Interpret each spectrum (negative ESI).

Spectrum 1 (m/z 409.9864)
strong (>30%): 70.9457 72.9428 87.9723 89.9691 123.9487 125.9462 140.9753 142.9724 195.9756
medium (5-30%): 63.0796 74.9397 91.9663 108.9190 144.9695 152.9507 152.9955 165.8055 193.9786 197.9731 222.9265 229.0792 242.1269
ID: Likely inorganic or metal-containing ion. Confidence 0.80. It comes off at 2.1 min. Collision energy 35.

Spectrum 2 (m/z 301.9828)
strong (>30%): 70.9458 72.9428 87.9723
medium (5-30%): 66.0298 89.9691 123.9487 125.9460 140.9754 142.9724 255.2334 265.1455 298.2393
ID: Likely inorganic or metal-containing ion. Confidence 0.80. It comes off at 2.1 min. Collision energy 35.

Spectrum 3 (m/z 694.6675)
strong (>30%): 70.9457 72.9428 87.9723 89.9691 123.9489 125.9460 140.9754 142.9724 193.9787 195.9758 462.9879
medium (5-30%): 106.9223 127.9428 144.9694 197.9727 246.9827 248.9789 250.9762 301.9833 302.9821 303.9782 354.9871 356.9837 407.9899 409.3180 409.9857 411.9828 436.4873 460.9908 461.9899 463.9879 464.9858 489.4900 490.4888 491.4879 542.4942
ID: Likely inorganic or metal-containing ion. Confidence 0.80. The spectrum may be mixed. It comes off at 2.1 min. Collision energy 35.

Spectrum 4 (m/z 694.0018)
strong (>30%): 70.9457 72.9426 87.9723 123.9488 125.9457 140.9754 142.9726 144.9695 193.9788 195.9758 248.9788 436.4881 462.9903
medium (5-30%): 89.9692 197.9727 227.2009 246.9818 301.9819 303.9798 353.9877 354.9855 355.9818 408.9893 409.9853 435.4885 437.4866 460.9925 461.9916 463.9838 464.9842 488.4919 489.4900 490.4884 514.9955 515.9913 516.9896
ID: Likely inorganic or metal-containing ion. Confidence 0.80. The spectrum may be mixed. It comes off at 2.1 min. Collision energy 35.

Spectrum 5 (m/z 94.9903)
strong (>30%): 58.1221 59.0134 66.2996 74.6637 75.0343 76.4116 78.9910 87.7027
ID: The ion is C2H4ClO2-. A better scan would help confirm this. Some main peaks are unassigned, so the spectrum may be mixed. It comes off at 2.1 min. Collision energy 35.

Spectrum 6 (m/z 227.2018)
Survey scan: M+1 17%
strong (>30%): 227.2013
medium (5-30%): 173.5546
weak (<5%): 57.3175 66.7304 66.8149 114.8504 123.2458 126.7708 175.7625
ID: The ion is C14H27O2-. A better scan would help confirm this. It comes off at 2.1 min. Collision energy 35.

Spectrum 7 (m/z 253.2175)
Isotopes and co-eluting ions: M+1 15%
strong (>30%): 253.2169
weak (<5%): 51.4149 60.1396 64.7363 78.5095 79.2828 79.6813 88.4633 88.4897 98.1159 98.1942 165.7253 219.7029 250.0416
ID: Ion formula probably C16H29O2-. A better scan would help confirm this. It comes off at 2.1 min. Collision energy 35.

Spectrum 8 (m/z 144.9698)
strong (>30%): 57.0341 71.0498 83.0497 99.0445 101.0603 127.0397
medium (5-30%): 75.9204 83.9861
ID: Likely inorganic or metal-containing ion. A better scan would help confirm this. Confidence 0.77. The spectrum may be mixed. It comes off at 2.1 min. Collision energy 35.

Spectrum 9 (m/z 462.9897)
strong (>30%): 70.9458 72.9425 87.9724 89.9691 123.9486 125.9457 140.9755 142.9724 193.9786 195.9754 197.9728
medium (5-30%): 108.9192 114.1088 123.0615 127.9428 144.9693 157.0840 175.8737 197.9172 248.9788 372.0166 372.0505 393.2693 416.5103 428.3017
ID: Likely inorganic or metal-containing ion. Confidence 0.80. It comes off at 2.1 min. Collision energy 35.

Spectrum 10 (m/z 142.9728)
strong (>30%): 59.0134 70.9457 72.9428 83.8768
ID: Likely inorganic or metal-containing ion. A better scan would help confirm this. Confidence 0.77. The spectrum may be mixed. It comes off at 2.2 min. Collision energy 35.

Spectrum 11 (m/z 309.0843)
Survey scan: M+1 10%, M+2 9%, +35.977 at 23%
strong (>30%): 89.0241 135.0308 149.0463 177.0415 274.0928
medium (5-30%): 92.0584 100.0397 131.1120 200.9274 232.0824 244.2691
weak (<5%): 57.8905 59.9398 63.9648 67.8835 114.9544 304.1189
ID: Ion C12H13N4O6-, likely [M-H]- of C12H14N4O6; structure open. Confidence 0.80. It comes off at 2.2 min. Collision energy 35.
Peaks: m/z 177.0415 C7H5N4O2- (loss of C5H8O4) | m/z 149.0463 C6H5N4O- (loss of C6H8O5) | m/z 135.0308 C5H3N4O- (loss of C7H10O5) | m/z 100.0397 C4H6NO2- | m/z 89.0241 C3H5O3-

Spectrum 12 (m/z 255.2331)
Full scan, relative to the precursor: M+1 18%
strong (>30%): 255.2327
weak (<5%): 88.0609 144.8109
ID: Ion formula probably C16H31O2-. A better scan would help confirm this. It comes off at 2.2 min. Collision energy 35.

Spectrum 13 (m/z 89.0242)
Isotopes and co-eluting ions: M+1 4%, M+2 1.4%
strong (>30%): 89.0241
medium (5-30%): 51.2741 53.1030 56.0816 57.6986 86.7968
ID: Ion formula probably C3H5O3-. A better scan would help confirm this. It comes off at 2.2 min. Collision energy 35.

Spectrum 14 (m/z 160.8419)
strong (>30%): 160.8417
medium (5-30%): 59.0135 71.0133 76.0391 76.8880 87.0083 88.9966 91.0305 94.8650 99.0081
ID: Not annotated. It comes off at 2.2 min. Collision energy 35.

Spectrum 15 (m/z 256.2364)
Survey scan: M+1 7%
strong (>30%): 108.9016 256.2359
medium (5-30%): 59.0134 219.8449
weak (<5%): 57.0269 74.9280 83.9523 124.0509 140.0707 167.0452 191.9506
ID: The ion is C16H31O2-. The selected precursor is its M+1 isotope peak. It comes off at 2.2 min. Collision energy 35.

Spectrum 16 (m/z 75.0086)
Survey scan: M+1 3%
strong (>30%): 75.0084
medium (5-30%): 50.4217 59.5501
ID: The ion is C2H3O3-. Possibly formed in the source. It comes off at 2.2 min. Collision energy 35.

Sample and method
Organism: Vibrio cholerae
MS platform: Thermo Fusion Orbitrap
Method: hilic neg
Material: bacterial cells
Strain: N16961 background
Study: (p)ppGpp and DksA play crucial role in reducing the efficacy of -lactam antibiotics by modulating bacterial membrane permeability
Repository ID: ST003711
